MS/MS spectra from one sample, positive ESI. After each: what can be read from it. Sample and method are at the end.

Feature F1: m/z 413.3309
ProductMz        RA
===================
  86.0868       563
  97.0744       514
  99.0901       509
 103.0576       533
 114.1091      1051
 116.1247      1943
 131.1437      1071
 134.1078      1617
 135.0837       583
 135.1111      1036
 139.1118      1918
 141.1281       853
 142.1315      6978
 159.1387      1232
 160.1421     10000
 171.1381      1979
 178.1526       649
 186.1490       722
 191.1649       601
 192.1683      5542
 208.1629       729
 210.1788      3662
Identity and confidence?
Fragments with one fitting formula: 171.1381 C10H19O2+, 139.1118 C9H15O+. RT = 10.9 min

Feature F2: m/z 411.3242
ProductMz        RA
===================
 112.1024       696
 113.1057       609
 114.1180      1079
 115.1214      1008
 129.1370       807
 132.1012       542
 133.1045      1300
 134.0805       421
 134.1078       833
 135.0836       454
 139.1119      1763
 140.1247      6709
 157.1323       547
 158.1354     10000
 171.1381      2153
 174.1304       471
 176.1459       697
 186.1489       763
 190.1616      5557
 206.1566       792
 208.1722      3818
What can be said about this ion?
Fragments with one fitting formula: 171.1381 C10H19O2+, 139.1119 C9H15O+. RT = 10.9 min

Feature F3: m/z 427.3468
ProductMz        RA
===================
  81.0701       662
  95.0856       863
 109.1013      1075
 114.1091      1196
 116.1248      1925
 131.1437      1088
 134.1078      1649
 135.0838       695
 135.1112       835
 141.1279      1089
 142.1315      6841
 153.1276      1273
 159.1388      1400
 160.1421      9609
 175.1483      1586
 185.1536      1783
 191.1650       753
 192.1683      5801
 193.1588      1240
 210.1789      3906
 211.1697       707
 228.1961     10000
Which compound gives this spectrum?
Fragments with one fitting formula: 153.1276 C10H17O+, 141.1279 C9H17O+, 109.1013 C8H13+. RT = 11.1 min

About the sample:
Source given for the study: environmental samples
Acquired on: Q Exactive
Study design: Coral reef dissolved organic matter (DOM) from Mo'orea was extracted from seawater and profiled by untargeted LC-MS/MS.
Method: Q Exactive LC-MS/MS, PPL extract
Material: seawater DOM (PPL extract)
Setting: coral reef, Mo'orea
Title: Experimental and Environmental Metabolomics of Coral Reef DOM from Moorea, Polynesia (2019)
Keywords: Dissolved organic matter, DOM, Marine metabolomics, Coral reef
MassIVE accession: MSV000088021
